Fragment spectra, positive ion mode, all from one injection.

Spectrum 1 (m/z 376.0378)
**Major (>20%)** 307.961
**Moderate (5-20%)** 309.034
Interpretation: Likely inorganic or metal-containing ion. This scan alone may not settle the call. Eluted at 18.0 min. Energy setting: 35.

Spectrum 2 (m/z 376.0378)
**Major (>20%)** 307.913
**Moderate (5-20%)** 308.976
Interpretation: Likely inorganic or metal-containing ion. This scan alone may not settle the call. Eluted at 18.1 min. Energy setting: 35.

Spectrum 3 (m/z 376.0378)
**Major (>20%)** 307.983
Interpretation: Ion formula probably C15H17Cl3N3O2+. This scan alone may not settle the call. Much of the strong signal is not assigned to this ion. Eluted at 18.2 min. Energy setting: 35.

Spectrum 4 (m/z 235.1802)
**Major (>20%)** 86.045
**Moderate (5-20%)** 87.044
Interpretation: Ion formula probably C14H23N2O+. Much of the strong signal is not assigned to this ion. Eluted at 17.8 min. Energy setting: 35.

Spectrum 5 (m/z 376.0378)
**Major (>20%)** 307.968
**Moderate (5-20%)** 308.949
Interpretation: Likely Prochloraz, CCCN(CCOc1c(Cl)cc(Cl)cc1Cl)C(=O)n1ccnc1 (C15H16Cl3N3O2, [M+H]+). This scan alone may not settle the call. Eluted at 18.3 min. Energy setting: 35.
Structure candidates for C15H16Cl3N3O2 [M+H]+, most likely first: Prochloraz, CCCN(CCOc1c(Cl)cc(Cl)cc1Cl)C(=O)n1ccnc1 (0.82); other (0.18)

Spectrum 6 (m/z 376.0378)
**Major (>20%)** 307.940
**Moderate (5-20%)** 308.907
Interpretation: Likely inorganic or metal-containing ion. This scan alone may not settle the call. Eluted at 18.0 min. Energy setting: 35.

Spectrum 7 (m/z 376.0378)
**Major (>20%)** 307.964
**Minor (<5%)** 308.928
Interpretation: Likely inorganic or metal-containing ion. This scan alone may not settle the call. Eluted at 17.8 min. Energy setting: 35.

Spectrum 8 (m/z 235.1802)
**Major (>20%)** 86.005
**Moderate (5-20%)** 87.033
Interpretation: Ion formula probably C14H23N2O+. Much of the strong signal is not assigned to this ion. Eluted at 18.3 min. Energy setting: 35.

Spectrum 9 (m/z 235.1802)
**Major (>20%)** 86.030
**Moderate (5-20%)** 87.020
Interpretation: Ion formula probably C14H23N2O+. Much of the strong signal is not assigned to this ion. Eluted at 18.0 min. Energy setting: 35.

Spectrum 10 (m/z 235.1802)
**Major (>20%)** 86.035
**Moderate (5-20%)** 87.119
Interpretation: Ion formula probably C14H23N2O+. Much of the strong signal is not assigned to this ion. Eluted at 18.3 min. Energy setting: 35.

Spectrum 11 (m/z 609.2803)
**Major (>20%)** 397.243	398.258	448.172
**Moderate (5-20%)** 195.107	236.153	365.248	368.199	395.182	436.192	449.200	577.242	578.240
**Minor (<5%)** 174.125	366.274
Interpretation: Ion formula probably C33H41N2O9+. This scan alone may not settle the call. Eluted at 17.8 min. Energy setting: 35.
Assigned peaks: 578.240 C32H36NO9+; 368.199 C26H26NO+; 365.248 C25H33O2+

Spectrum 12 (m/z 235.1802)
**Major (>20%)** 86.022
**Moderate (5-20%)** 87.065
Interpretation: Ion formula probably C14H23N2O+. Much of the strong signal is not assigned to this ion. Eluted at 18.2 min. Energy setting: 35.

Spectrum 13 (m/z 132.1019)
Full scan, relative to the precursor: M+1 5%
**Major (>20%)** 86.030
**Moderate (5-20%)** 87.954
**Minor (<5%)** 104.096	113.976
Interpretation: Ion formula probably C6H14NO2+. Much of the strong signal is not assigned to this ion. Eluted at 18.3 min. Energy setting: 35.

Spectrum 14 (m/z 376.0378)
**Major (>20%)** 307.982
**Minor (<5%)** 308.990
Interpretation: Likely inorganic or metal-containing ion. This scan alone may not settle the call. Eluted at 17.8 min. Energy setting: 35.

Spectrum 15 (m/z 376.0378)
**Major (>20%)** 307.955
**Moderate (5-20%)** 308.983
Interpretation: Likely inorganic or metal-containing ion. Eluted at 17.9 min. Energy setting: 35.

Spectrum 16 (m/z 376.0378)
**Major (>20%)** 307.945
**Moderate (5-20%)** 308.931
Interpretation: Ion formula probably C15H17Cl3N3O2+. This scan alone may not settle the call. Much of the strong signal is not assigned to this ion. Eluted at 18.3 min. Energy setting: 35.

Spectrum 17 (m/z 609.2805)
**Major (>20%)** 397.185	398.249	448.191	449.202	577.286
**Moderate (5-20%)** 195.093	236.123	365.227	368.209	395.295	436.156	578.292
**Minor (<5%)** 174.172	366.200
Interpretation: Tentatively Reserpine, COC(=O)C1C2CC3c4[nH]c5cc(OC)ccc5c4CCN3CC2CC(OC(=O)c2cc(OC)c(OC)c(OC)c2)C1OC (C33H40N2O9, [M+H]+). This scan alone may not settle the call. Eluted at 18.2 min. Energy setting: 35.
Structure candidates for C33H40N2O9 [M+H]+, most likely first: Reserpine, COC(=O)C1C2CC3c4[nH]c5cc(OC)ccc5c4CCN3CC2CC(OC(=O)c2cc(OC)c(OC)c(OC)c2)C1OC (0.52); Methoserpidine, COC(=O)C1C2CC3c4[nH]c5ccc(OC)cc5c4CCN3CC2CC(OC(=O)c2cc(OC)c(OC)c(OC)c2)C1OC (0.17); COC(=O)C1=C(OC)C(OC(=O)c2cc(OC)c(OC)c(OC)c2)CC2CN3CCC4c5ccc(OC)cc5NC4C3CC12 (0.03); other (0.28)
Assigned peaks: 448.191 C30H26NO3+; 436.156 C21H26NO9+; 398.249 C28H32NO+; 397.185 C20H29O8+; 195.093 C13H11N2+

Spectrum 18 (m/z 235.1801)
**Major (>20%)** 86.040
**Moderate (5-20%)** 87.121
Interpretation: Ion formula probably C14H23N2O+. Much of the strong signal is not assigned to this ion. Eluted at 17.8 min. Energy setting: 35.

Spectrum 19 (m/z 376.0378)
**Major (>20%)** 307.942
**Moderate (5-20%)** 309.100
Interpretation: Ion formula probably C15H17Cl3N3O2+. This scan alone may not settle the call. Much of the strong signal is not assigned to this ion. Eluted at 18.4 min. Energy setting: 35.

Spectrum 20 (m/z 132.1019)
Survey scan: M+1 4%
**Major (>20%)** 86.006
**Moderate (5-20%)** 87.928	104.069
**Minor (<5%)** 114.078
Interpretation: Ion formula probably C6H14NO2+. Much of the strong signal is not assigned to this ion. Eluted at 17.8 min. Energy setting: 35.

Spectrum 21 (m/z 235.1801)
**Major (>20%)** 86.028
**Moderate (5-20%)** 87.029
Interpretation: Ion formula probably C14H23N2O+. Much of the strong signal is not assigned to this ion. Eluted at 18.0 min. Energy setting: 35.

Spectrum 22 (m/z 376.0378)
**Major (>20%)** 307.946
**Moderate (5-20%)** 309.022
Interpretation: Ion formula probably C15H17Cl3N3O2+. This scan alone may not settle the call. Much of the strong signal is not assigned to this ion. Eluted at 18.3 min. Energy setting: 35.

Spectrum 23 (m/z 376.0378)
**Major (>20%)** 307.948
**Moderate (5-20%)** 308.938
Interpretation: Likely inorganic or metal-containing ion. This scan alone may not settle the call. Eluted at 18.0 min. Energy setting: 35.

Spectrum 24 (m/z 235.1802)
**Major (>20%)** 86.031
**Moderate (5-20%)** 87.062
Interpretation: Ion formula probably C14H23N2O+. Much of the strong signal is not assigned to this ion. Eluted at 17.8 min. Energy setting: 35.

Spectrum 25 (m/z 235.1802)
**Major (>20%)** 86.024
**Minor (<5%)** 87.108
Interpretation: Ion formula probably C14H23N2O+. Much of the strong signal is not assigned to this ion. Eluted at 18.2 min. Energy setting: 35.

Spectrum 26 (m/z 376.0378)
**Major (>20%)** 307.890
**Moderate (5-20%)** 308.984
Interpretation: Ion formula probably C15H17Cl3N3O2+. This scan alone may not settle the call. Much of the strong signal is not assigned to this ion. Eluted at 18.3 min. Energy setting: 35.

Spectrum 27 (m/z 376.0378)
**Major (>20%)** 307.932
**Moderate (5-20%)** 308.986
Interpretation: Likely inorganic or metal-containing ion. This scan alone may not settle the call. Eluted at 17.8 min. Energy setting: 35.

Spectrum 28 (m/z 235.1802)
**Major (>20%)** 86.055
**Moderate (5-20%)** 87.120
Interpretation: Ion formula probably C14H23N2O+. Much of the strong signal is not assigned to this ion. Eluted at 18.4 min. Energy setting: 35.

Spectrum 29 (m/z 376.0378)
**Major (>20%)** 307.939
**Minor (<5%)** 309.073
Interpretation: Ion formula probably C15H17Cl3N3O2+. This scan alone may not settle the call. Much of the strong signal is not assigned to this ion. Eluted at 18.2 min. Energy setting: 35.

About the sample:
Species named by the depositors: Cucurbita maxima
Acquired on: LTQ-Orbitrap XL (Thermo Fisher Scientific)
Sample: isolate: KDRI2022_SE67_CM0001; organism: Cucurbita maxima; treatment: boiled
Title: LC-MS analysis of boiled squash
